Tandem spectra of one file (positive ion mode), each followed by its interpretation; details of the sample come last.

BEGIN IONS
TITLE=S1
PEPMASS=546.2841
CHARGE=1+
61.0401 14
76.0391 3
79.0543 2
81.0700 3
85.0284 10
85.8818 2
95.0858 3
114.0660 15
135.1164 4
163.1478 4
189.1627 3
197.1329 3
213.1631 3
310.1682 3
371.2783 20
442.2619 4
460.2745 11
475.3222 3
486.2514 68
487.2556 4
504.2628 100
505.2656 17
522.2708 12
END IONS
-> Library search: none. Ranked ion formulas (unconfirmed): C25H44N3O8S+ 0.13. Low-mass fragments fit 114.0660 C4H8N3O+, 85.0284 C4H5O2+. Elutes at 4.8 min.

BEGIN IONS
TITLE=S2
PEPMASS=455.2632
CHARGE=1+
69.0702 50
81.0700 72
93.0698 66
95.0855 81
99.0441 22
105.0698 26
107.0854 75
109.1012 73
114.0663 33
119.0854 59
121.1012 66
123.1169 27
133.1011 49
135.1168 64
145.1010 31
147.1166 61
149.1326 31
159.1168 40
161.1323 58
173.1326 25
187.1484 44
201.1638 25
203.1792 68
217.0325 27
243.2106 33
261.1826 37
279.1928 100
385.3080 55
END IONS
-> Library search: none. No confident formula. Low-mass fragments fit 173.1326 C13H17+, 161.1323 C12H17+, 159.1168 C12H15+, 149.1326 C11H17+, 147.1166 C11H15+, 145.1010 C11H13+, 135.1168 C10H15+, 133.1011 C10H13+, 123.1169 C9H15+, 121.1012 C9H13+, 119.0854 C9H11+, 109.1012 C8H13+, 107.0854 C8H11+, 105.0698 C8H9+, 99.0441 C5H7O2+, 95.0855 C7H11+, 93.0698 C7H9+, 81.0700 C6H9+, 69.0702 C5H9+. Elutes at 4.8 min.

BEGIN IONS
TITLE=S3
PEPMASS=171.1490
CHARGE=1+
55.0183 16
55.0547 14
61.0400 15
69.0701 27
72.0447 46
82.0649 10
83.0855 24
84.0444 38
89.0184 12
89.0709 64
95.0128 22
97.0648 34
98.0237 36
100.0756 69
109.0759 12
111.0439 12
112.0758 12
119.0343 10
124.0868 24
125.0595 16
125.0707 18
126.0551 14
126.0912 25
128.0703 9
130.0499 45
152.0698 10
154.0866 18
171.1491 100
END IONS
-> Likely formula C9H18N2O ([M+H]+, ion C9H19N2O+). Elutes at 4.8 min.
Annotated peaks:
171.1491 C9H19N2O+ (precursor)
126.0912 C7H12NO+ (C2H7N lost)
112.0758 C6H10NO+ (C3H9N lost)
109.0759 C6H9N2+ (C3H10O lost)
100.0756 C5H10NO+ (C4H9N lost)
97.0648 C6H9O+ (C3H10N2 lost)
89.0709 C3H9N2O+ (C6H10 lost)
84.0444 C4H6NO+ (C5H13N lost)
83.0855 C6H11+ (C3H8N2O lost)
82.0649 C5H8N+ (C4H11NO lost)
72.0447 C3H6NO+ (C6H13N lost)
69.0701 C5H9+
55.0547 C4H7+
55.0183 C3H3O+

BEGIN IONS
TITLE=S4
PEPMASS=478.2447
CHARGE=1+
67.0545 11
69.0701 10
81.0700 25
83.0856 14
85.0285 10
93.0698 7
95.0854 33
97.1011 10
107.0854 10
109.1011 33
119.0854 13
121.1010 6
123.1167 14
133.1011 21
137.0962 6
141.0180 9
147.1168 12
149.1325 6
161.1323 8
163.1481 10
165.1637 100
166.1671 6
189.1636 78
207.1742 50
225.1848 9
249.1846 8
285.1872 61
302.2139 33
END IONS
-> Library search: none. No confident formula. Mass differences fit C6H8O6 to 302.2139. Low-mass fragments fit 165.1637 C12H21+, 163.1481 C12H19+, 161.1323 C12H17+, 149.1325 C11H17+, 147.1168 C11H15+, 137.0962 C9H13O+, 133.1011 C10H13+, 123.1167 C9H15+, 121.1010 C9H13+, 119.0854 C9H11+, 109.1011 C8H13+, 107.0854 C8H11+, 97.1011 C7H13+, 95.0854 C7H11+, 93.0698 C7H9+, 85.0285 C4H5O2+, 83.0856 C6H11+, 81.0700 C6H9+, 69.0701 C5H9+, 67.0545 C5H7+. Elutes at 4.8 min.

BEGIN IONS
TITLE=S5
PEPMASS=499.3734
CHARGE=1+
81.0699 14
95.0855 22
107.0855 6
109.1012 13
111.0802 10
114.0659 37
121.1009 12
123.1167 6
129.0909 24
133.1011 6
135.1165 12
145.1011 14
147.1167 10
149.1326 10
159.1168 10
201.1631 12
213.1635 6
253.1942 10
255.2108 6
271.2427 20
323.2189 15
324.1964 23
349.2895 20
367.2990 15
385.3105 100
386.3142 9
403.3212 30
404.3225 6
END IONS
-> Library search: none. No confident formula. Low-mass fragments fit 159.1168 C12H15+, 149.1326 C11H17+, 147.1167 C11H15+, 145.1011 C11H13+, 135.1165 C10H15+, 133.1011 C10H13+, 129.0909 C7H13O2+, 123.1167 C9H15+, 121.1009 C9H13+, 114.0659 C4H8N3O+, 109.1012 C8H13+, 107.0855 C8H11+, 95.0855 C7H11+, 81.0699 C6H9+. Elutes at 4.8 min.

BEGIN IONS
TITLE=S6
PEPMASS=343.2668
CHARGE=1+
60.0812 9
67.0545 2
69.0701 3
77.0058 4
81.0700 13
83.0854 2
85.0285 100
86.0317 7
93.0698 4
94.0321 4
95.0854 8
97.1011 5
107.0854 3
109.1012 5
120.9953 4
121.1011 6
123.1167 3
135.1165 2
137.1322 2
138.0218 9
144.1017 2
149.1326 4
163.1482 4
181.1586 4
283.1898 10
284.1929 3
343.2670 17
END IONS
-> Ion formula probably C19H36NO4+. The selected precursor is its M+1 isotope peak. Elutes at 4.8 min.

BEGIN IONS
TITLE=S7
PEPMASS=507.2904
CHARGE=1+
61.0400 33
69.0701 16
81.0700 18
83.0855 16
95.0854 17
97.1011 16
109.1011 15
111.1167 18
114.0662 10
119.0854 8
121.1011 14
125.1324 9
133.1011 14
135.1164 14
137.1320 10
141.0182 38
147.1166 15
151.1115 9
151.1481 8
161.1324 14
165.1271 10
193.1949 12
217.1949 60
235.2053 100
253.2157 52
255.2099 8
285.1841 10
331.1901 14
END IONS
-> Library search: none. Ranked ion formulas (unconfirmed): C23H43N2O10+ 0.48. Low-mass fragments fit 161.1324 C12H17+, 151.1481 C11H19+, 147.1166 C11H15+, 137.1320 C10H17+, 135.1164 C10H15+, 133.1011 C10H13+, 125.1324 C9H17+, 121.1011 C9H13+, 119.0854 C9H11+, 114.0662 C4H8N3O+, 111.1167 C8H15+, 109.1011 C8H13+, 97.1011 C7H13+, 95.0854 C7H11+, 83.0855 C6H11+, 81.0700 C6H9+, 69.0701 C5H9+. Elutes at 4.8 min.

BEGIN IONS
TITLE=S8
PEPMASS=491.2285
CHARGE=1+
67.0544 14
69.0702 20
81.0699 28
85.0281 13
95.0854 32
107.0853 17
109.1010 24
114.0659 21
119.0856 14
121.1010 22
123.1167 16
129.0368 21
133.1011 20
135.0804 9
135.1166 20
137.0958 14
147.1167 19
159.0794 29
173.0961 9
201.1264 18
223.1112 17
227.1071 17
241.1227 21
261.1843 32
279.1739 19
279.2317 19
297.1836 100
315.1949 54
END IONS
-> Likely formula C26H34O9 ([M+H]+, ion C26H35O9+). Elutes at 4.9 min.
Candidates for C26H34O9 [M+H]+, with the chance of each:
4-Ketoretinoic acid glucuronide, CC(C=CC1=C(C)C(=O)CCC1(C)C)=CC=CC(C)=CC(=O)OC1OC(C(=O)O)C(O)C(O)C1O: 0.33
4-Oxo-9-cis-retinoyl-beta-glucuronide, CC(C=CC1=C(C)CCC(=O)C1(C)C)=CC=CC(C)=CC(=O)OC1OC(C(=O)O)C(O)C(O)C1O: 0.11
other: 0.56
Annotated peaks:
315.1949 C20H27O3+
297.1836 C20H25O2+
279.2317 C18H31O2+
279.1739 C20H23O+
261.1843 C17H25O2+
241.1227 C16H17O2+
227.1071 C15H15O2+
223.1112 C16H15O+
201.1264 C14H17O+
173.0961 C12H13O+
159.0794 C11H11O+
147.1167 C11H15+
137.0958 C9H13O+
135.1166 C10H15+
135.0804 C9H11O+
133.1011 C10H13+
123.1167 C9H15+
121.1010 C9H13+
119.0856 C9H11+
109.1010 C8H13+
107.0853 C8H11+
95.0854 C7H11+
85.0281 C4H5O2+
81.0699 C6H9+
69.0702 C5H9+
67.0544 C5H7+

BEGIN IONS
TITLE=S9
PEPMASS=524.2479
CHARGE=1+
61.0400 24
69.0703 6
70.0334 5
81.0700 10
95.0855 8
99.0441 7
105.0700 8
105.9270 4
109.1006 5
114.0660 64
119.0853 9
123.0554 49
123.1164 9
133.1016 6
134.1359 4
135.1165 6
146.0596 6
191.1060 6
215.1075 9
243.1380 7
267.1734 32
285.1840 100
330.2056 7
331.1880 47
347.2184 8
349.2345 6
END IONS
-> Ion formula probably C26H38NO10+. This scan alone may not settle the call. Elutes at 4.9 min.

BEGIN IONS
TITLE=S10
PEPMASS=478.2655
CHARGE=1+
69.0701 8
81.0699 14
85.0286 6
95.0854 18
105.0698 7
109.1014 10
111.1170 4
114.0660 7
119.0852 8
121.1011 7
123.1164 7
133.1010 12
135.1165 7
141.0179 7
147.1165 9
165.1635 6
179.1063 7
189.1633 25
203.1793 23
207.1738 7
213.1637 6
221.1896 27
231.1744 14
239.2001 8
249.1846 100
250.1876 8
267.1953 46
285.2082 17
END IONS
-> Likely formula C22H36O10 ([M+NH4]+, ion C22H40NO10+). Elutes at 4.9 min.
Annotated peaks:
285.2082 C19H27NO+•
267.1953 C16H27O3+
249.1846 C16H25O2+
239.2001 C15H27O2+
231.1744 C16H23O+
221.1896 C15H25O+
213.1637 C16H21+
207.1738 C14H23O+
203.1793 C15H23+
189.1633 C14H21+
179.1063 C11H15O2+
165.1635 C12H21+
147.1165 C11H15+
141.0179 C6H5O4+
135.1165 C10H15+
133.1010 C10H13+
123.1164 C9H15+
121.1011 C9H13+
119.0852 C9H11+
111.1170 C8H15+
109.1014 C8H13+
105.0698 C8H9+
95.0854 C7H11+
85.0286 C4H5O2+
81.0699 C6H9+
69.0701 C5H9+

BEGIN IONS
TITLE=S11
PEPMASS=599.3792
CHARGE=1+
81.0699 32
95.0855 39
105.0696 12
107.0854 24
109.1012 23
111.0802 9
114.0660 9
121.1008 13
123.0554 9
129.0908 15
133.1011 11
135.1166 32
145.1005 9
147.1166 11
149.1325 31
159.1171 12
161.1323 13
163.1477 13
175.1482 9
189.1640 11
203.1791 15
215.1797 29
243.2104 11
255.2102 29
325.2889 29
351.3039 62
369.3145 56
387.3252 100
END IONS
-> Likely formula C32H54O10 ([M+H]+, ion C32H55O10+). Likely class: Steroids and steroid derivatives. Elutes at 4.9 min.
Annotated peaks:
387.3252 C26H43O2+
369.3145 C26H41O+
325.2889 C24H37+
255.2102 C19H27+
243.2104 C18H27+
215.1797 C16H23+
203.1791 C15H23+
189.1640 C14H21+
175.1482 C13H19+
163.1477 C12H19+
161.1323 C12H17+
159.1171 C12H15+
149.1325 C11H17+
147.1166 C11H15+
145.1005 C11H13+
135.1166 C10H15+
133.1011 C10H13+
129.0908 C7H13O2+
121.1008 C9H13+
111.0802 C7H11O+
109.1012 C8H13+
107.0854 C8H11+
105.0696 C8H9+
95.0855 C7H11+
81.0699 C6H9+

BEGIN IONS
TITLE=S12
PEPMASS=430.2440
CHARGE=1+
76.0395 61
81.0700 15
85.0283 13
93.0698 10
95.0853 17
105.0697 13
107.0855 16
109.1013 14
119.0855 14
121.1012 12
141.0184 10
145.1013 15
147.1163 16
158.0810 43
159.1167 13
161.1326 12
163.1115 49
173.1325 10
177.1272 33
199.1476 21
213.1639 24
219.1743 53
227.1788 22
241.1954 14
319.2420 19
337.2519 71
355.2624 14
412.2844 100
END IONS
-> Ion formula C21H36NO8+; adduct and structure open. Elutes at 4.9 min.
Annotated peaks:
241.1954 C18H25+
227.1788 C17H23+
219.1743 C15H23O+
213.1639 C16H21+
199.1476 C15H19+
177.1272 C12H17O+
173.1325 C13H17+
163.1115 C11H15O+
161.1326 C12H17+
159.1167 C12H15+
158.0810 C7H12NO3+
147.1163 C11H15+
145.1013 C11H13+
141.0184 C6H5O4+
121.1012 C9H13+
119.0855 C9H11+
109.1013 C8H13+
107.0855 C8H11+
105.0697 C8H9+
95.0853 C7H11+
93.0698 C7H9+
85.0283 C4H5O2+
81.0700 C6H9+

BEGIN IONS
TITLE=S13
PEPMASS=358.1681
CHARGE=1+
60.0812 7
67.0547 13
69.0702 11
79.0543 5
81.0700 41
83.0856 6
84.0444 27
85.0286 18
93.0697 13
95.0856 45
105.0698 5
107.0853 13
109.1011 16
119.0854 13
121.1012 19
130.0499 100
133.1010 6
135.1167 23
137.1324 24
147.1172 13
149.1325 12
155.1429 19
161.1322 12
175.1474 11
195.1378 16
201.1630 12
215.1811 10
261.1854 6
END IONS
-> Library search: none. Ranked ion formulas (unconfirmed): C17H28NO5S+ 0.84. If C17H28NO5S+: assigned ions: 261.1854 C17H25O2+, 201.1630 C15H21+, 195.1378 C12H19O2+, 175.1474 C13H19+, 161.1322 C12H17+, 155.1429 C10H19O+, 149.1325 C11H17+, 147.1172 C11H15+, 137.1324 C10H17+, 135.1167 C10H15+, 133.1010 C10H13+, 130.0499 C5H8NO3+, 121.1012 C9H13+, 119.0854 C9H11+, 109.1011 C8H13+, 107.0853 C8H11+, 105.0698 C8H9+, 95.0856 C7H11+, 93.0697 C7H9+, 85.0286 C4H5O2+, 84.0444 C4H6NO+, 83.0856 C6H11+, 81.0700 C6H9+, 79.0543 C6H7+, 69.0702 C5H9+, 67.0547 C5H7+, 60.0812 C3H10N+. Elutes at 4.9 min.

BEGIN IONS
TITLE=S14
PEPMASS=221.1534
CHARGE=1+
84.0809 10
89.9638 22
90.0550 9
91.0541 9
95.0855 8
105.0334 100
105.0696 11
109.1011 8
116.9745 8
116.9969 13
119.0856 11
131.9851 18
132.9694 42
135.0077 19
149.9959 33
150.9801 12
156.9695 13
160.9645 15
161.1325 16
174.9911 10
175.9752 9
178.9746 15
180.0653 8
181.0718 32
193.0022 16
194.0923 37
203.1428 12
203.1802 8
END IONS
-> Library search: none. No confident formula. Mass differences fit H2O to 203.1428, C2H4O2 to 161.1325. Low-mass fragments fit 161.1325 C12H17+, 119.0856 C9H11+, 109.1011 C8H13+, 105.0696 C8H9+, 95.0855 C7H11+, 91.0541 C7H7+, 84.0809 C5H10N+. Elutes at 4.9 min.

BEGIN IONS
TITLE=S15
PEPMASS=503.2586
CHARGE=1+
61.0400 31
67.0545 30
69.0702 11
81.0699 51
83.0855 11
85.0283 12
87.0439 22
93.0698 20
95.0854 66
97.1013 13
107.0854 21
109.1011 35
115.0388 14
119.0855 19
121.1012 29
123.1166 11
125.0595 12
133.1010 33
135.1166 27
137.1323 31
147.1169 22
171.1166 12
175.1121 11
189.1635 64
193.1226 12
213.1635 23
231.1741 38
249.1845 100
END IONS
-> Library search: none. Ranked ion formulas (unconfirmed): C23H39N2O10+ 0.40. Low-mass fragments fit 171.1166 C13H15+, 147.1169 C11H15+, 137.1323 C10H17+, 135.1166 C10H15+, 133.1010 C10H13+, 123.1166 C9H15+, 121.1012 C9H13+, 119.0855 C9H11+, 115.0388 C5H7O3+, 109.1011 C8H13+, 107.0854 C8H11+, 97.1013 C7H13+, 95.0854 C7H11+, 93.0698 C7H9+, 87.0439 C4H7O2+, 85.0283 C4H5O2+, 83.0855 C6H11+, 81.0699 C6H9+, 69.0702 C5H9+, 67.0545 C5H7+. Elutes at 4.9 min.

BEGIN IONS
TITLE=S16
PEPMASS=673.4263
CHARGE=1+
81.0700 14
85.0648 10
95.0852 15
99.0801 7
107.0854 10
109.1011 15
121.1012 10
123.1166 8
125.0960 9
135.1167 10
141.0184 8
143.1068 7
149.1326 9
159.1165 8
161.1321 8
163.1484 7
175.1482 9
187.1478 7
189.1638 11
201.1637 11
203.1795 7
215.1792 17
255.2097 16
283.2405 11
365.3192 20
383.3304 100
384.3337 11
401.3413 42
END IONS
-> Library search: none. Ranked ion formulas (unconfirmed): C34H61N2O11+ 0.13. Low-mass fragments fit 163.1484 C12H19+, 161.1321 C12H17+, 159.1165 C12H15+, 149.1326 C11H17+, 143.1068 C8H15O2+, 141.0184 C6H5O4+, 135.1167 C10H15+, 125.0960 C8H13O+, 123.1166 C9H15+, 121.1012 C9H13+, 109.1011 C8H13+, 107.0854 C8H11+, 95.0852 C7H11+, 85.0648 C5H9O+, 81.0700 C6H9+. Elutes at 4.9 min.

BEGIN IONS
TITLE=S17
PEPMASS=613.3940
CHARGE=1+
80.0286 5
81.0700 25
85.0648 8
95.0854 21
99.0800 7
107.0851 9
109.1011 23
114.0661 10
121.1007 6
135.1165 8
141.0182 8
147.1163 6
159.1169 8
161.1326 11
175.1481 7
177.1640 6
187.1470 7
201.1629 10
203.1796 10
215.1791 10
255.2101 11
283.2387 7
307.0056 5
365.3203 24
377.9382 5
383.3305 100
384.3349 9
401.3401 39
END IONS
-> Likely formula C33H56O10 ([M+H]+, ion C33H57O10+). Elutes at 5.0 min.
Annotated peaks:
401.3401 C27H45O2+
383.3305 C27H43O+
255.2101 C19H27+
215.1791 C16H23+
203.1796 C15H23+
201.1629 C15H21+
177.1640 C13H21+
175.1481 C13H19+
161.1326 C12H17+
159.1169 C12H15+
147.1163 C11H15+
141.0182 C6H5O4+
135.1165 C10H15+
121.1007 C9H13+
109.1011 C8H13+
107.0851 C8H11+
99.0800 C6H11O+
95.0854 C7H11+
85.0648 C5H9O+
81.0700 C6H9+

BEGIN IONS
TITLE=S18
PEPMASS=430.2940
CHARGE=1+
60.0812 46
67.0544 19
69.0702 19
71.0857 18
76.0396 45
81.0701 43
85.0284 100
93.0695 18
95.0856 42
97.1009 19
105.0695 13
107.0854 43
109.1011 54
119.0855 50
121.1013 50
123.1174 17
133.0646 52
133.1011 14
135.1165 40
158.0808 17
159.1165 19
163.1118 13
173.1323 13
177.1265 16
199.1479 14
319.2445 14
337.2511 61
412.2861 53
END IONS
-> Ion formula C26H40NO4+; adduct and structure open. Likely class: Steroids and steroid derivatives. This scan alone may not settle the call. Elutes at 5.0 min.
Annotated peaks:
412.2861 C26H38NO3+ (H2O lost)
337.2511 C24H33O+ (C2H7NO3 lost)
199.1479 C15H19+
177.1265 C12H17O+
173.1323 C13H17+
163.1118 C11H15O+
159.1165 C12H15+
158.0808 C7H12NO3+
135.1165 C10H15+
133.1011 C10H13+
133.0646 C9H9O+
123.1174 C9H15+
121.1013 C9H13+
119.0855 C9H11+
109.1011 C8H13+
107.0854 C8H11+
105.0695 C8H9+
97.1009 C7H13+
95.0856 C7H11+
93.0695 C7H9+
85.0284 C4H5O2+
81.0701 C6H9+
76.0396 C2H6NO2+
71.0857 C5H11+
69.0702 C5H9+
67.0544 C5H7+
60.0812 C3H10N+

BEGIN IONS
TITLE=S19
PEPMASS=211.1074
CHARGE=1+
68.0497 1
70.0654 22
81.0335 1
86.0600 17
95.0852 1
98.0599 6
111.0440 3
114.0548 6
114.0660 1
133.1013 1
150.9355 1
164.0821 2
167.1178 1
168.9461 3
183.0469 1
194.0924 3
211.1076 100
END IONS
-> [M+H]+ of C10H14N2O3; a weak lead is Cyclic-Pro-hyp, O=C1C2CC(O)CN2C(=O)C2CCCN12 or something close to it. Likely class: Carboxylic acids and derivatives. Elutes at 5.0 min.
Candidates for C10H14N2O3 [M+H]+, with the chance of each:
Cyclic-Pro-hyp, O=C1C2CC(O)CN2C(=O)C2CCCN12: 0.61
other: 0.39
Annotated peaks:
211.1076 C10H15N2O3+ (precursor)
114.0548 C5H8NO2+ (C5H7NO lost)
111.0440 C6H7O2+
98.0599 C5H8NO+
86.0600 C4H8NO+
70.0654 C4H8N+
68.0497 C4H6N+

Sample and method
Organism: Homo sapiens
MS platform: Q Exactive
This injection: material: urine; clinical group: no diabetes, overweight; method: C18 RP-UHPLC, positive mode, Q Exactive
Study: IIN - Seed Urine Data
